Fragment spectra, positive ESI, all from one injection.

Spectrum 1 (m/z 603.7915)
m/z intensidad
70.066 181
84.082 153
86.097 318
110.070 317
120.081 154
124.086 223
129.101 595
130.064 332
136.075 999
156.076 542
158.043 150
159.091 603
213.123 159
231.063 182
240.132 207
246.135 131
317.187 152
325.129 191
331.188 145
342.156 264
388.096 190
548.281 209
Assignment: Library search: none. No formula scored well. By mass alone: 120.081 C8H10N+, 86.097 C5H12N+, 84.082 C5H10N+, 70.066 C4H8N+. Commonly read as 120.081 (phenylalanine immonium), 86.097 (leucine or isoleucine immonium), 84.082 (lysine or pipecolate immonium), though other structures fit. RT = 268 s

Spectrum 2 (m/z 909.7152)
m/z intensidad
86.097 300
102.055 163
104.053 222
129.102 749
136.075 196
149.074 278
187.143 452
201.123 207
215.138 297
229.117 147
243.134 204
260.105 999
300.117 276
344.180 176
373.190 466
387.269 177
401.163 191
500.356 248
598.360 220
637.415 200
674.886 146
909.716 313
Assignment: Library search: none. No formula scored well. By mass alone: 102.055 C4H8NO2+, 86.097 C5H12N+. Commonly read as 86.097 (leucine or isoleucine immonium), though other structures fit. RT = 268 s

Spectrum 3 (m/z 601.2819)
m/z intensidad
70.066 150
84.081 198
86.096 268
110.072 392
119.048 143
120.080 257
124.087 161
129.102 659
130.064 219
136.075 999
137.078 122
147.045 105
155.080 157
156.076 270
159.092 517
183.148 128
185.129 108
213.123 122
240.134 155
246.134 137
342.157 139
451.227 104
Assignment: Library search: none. No formula scored well. By mass alone: 86.096 C5H12N+, 84.081 C5H10N+, 70.066 C4H8N+. Commonly read as 86.096 (leucine or isoleucine immonium), 84.081 (lysine or pipecolate immonium), 70.066 (proline immonium), though other structures fit. RT = 269 s

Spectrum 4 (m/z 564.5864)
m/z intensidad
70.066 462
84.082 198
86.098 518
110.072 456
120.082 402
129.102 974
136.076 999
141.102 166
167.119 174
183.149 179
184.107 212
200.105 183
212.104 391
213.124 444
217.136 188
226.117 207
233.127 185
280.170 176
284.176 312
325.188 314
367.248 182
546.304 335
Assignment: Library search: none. No formula scored well. By mass alone: 86.098 C5H12N+, 70.066 C4H8N+. Commonly read as 86.098 (leucine or isoleucine immonium), 70.066 (proline immonium), though other structures fit. RT = 270 s

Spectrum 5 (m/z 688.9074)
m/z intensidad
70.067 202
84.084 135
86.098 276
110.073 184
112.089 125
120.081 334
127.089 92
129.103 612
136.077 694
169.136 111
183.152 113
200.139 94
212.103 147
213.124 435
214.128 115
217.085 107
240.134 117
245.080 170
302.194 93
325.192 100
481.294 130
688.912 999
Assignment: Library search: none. No formula scored well. By mass alone: 129.103 C6H13N2O+, 120.081 C8H10N+. Commonly read as 120.081 (phenylalanine immonium), though other structures fit. RT = 271 s

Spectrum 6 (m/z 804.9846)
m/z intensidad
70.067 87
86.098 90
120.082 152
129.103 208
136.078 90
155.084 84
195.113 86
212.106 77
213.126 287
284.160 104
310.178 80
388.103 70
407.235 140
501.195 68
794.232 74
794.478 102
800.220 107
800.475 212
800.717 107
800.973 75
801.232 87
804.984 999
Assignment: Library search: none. No formula scored well. By mass alone: 86.098 C5H12N+. Commonly read as 86.098 (leucine or isoleucine immonium), though other structures fit. RT = 272 s

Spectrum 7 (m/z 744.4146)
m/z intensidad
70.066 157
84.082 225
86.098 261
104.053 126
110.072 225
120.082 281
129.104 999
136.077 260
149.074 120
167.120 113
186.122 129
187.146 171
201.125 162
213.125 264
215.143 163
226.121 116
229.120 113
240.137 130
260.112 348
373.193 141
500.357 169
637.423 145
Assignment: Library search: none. No formula scored well. By mass alone: 86.098 C5H12N+, 84.082 C5H10N+, 70.066 C4H8N+. Commonly read as 86.098 (leucine or isoleucine immonium), 84.082 (lysine or pipecolate immonium), 70.066 (proline immonium), though other structures fit. RT = 272 s

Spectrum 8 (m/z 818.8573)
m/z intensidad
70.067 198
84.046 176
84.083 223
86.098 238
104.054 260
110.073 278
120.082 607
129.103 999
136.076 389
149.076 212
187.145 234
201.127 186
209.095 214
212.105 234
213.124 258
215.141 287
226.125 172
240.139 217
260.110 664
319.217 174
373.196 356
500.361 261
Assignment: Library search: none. No formula scored well. By mass alone: 129.103 C6H13N2O+. RT = 272 s

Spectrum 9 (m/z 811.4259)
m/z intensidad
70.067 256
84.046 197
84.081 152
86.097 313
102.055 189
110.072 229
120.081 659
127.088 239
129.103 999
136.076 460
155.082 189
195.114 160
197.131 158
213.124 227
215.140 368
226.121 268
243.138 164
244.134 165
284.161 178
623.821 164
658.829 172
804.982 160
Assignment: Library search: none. No formula scored well. By mass alone: 120.081 C8H10N+, 102.055 C4H8NO2+, 86.097 C5H12N+, 84.081 C5H10N+. Commonly read as 120.081 (phenylalanine immonium), 86.097 (leucine or isoleucine immonium), 84.081 (lysine or pipecolate immonium), though other structures fit. RT = 274 s

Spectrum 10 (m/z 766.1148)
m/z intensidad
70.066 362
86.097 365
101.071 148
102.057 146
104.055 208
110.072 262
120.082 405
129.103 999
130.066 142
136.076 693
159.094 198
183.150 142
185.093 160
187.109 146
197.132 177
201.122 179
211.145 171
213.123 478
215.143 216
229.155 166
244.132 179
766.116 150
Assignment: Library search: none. No formula scored well. By mass alone: 101.071 C4H9N2O+, 86.097 C5H12N+, 70.066 C4H8N+. Commonly read as 86.097 (leucine or isoleucine immonium), 70.066 (proline immonium), though other structures fit. RT = 275 s

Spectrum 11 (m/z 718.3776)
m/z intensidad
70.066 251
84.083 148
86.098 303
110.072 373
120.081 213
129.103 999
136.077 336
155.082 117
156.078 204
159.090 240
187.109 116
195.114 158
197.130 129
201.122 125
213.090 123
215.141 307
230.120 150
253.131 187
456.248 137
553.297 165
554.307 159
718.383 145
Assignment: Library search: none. No formula scored well. By mass alone: 120.081 C8H10N+, 86.098 C5H12N+, 70.066 C4H8N+. Commonly read as 120.081 (phenylalanine immonium), 86.098 (leucine or isoleucine immonium), 70.066 (proline immonium), though other structures fit. RT = 275 s

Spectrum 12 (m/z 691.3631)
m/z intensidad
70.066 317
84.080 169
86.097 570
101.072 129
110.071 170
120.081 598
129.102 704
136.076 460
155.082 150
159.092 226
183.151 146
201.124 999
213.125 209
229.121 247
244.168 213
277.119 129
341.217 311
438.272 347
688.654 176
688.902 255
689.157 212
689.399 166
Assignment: Best ion formula, uncertain: C31H52N6NaO10+. Another ion of the same compound would help confirm this. (p = 0.57). RT = 276 s.
Peak formulas, by exact mass: 159.092 C10H11N2+; 136.076 C8H10NO+; 129.102 C6H13N2O+; 120.081 C8H10N+; 110.071 C5H8N3+; 101.072 C4H9N2O+; 86.097 C5H12N+; 84.080 C5H10N+; 70.066 C4H8N+

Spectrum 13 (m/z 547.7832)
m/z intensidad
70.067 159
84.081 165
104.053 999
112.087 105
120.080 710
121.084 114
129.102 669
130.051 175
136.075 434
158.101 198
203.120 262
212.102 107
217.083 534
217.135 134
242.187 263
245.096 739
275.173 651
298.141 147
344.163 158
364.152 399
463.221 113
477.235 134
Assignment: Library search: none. No formula scored well. By mass alone: 84.081 C5H10N+. Commonly read as 84.081 (lysine or pipecolate immonium), though other structures fit. RT = 276 s

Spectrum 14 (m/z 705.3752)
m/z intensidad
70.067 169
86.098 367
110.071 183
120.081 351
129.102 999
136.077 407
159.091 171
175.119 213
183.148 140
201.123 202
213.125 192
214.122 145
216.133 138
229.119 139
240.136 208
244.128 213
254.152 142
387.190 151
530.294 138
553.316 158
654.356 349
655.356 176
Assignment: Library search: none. No formula scored well. By mass alone: 120.081 C8H10N+. Commonly read as 120.081 (phenylalanine immonium), though other structures fit. RT = 277 s

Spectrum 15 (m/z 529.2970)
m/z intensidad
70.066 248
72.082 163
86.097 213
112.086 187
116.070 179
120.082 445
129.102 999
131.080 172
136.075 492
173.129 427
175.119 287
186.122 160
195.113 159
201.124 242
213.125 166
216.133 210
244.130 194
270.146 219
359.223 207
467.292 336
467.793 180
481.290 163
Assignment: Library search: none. No formula scored well. Mass differences fit CH4S to 481.290. By mass alone: 131.080 C5H11N2O2+, 116.070 C5H10NO2+, 86.097 C5H12N+, 70.066 C4H8N+. Commonly read as 86.097 (leucine or isoleucine immonium), 70.066 (proline immonium), though other structures fit. RT = 279 s

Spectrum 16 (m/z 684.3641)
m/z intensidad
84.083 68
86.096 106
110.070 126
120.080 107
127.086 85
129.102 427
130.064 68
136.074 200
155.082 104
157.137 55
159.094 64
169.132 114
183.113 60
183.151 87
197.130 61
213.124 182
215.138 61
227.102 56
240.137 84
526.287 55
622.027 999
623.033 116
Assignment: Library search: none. No formula scored well. By mass alone: 86.096 C5H12N+. RT = 280 s

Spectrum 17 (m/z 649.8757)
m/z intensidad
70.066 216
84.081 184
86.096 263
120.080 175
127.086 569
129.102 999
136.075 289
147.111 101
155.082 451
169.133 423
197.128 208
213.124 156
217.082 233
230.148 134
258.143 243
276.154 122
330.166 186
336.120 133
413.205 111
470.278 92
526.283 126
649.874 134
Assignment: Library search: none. No formula scored well. By mass alone: 86.096 C5H12N+, 84.081 C5H10N+, 70.066 C4H8N+. Commonly read as 86.096 (leucine or isoleucine immonium), 84.081 (lysine or pipecolate immonium), 70.066 (proline immonium), though other structures fit. RT = 282 s

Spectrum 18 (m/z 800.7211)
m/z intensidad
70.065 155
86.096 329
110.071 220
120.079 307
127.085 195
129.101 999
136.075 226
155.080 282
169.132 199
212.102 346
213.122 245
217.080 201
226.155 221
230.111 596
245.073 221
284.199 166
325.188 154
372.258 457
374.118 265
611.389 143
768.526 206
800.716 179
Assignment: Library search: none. No formula scored well. By mass alone: 86.096 C5H12N+, 70.065 C4H8N+. Commonly read as 86.096 (leucine or isoleucine immonium), 70.065 (proline immonium), though other structures fit. RT = 285 s

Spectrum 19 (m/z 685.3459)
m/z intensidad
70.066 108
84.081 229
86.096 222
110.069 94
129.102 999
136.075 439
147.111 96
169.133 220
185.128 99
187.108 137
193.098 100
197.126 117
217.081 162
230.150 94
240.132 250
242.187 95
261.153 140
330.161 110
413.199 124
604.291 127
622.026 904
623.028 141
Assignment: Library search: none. No formula scored well. By mass alone: 147.111 C6H15N2O2+, 86.096 C5H12N+, 84.081 C5H10N+, 70.066 C4H8N+. Commonly read as 86.096 (leucine or isoleucine immonium), 84.081 (lysine or pipecolate immonium), though other structures fit. RT = 285 s

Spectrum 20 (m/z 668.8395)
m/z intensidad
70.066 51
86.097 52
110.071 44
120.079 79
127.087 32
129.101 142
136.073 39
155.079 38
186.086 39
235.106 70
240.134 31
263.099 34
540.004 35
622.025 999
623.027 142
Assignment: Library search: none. No formula scored well. By mass alone: 86.097 C5H12N+, 70.066 C4H8N+. RT = 289 s

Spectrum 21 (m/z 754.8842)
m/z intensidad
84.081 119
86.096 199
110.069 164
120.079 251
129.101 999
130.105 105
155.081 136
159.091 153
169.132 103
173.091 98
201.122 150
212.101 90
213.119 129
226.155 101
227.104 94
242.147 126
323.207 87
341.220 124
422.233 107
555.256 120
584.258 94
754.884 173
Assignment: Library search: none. No formula scored well. By mass alone: 86.096 C5H12N+, 84.081 C5H10N+. Commonly read as 86.096 (leucine or isoleucine immonium), though other structures fit. RT = 291 s

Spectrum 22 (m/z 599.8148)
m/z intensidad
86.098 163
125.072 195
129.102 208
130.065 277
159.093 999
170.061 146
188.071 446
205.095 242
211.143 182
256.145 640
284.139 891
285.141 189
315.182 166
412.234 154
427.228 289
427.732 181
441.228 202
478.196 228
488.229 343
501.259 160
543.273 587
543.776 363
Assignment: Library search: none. No formula scored well. By mass alone: 125.072 C6H9N2O+, 86.098 C5H12N+. Commonly read as 86.098 (leucine or isoleucine immonium), though other structures fit. RT = 306 s

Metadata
Source given for the study: food metagenome
Instrument: maXis
Extract: ethanol-water (19:1)
Material: Spleen_beef
Setting: solid material, frozen
Method: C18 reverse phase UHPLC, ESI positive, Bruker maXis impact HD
Title: GFOP - Food - Beverage - Data set 1
MassIVE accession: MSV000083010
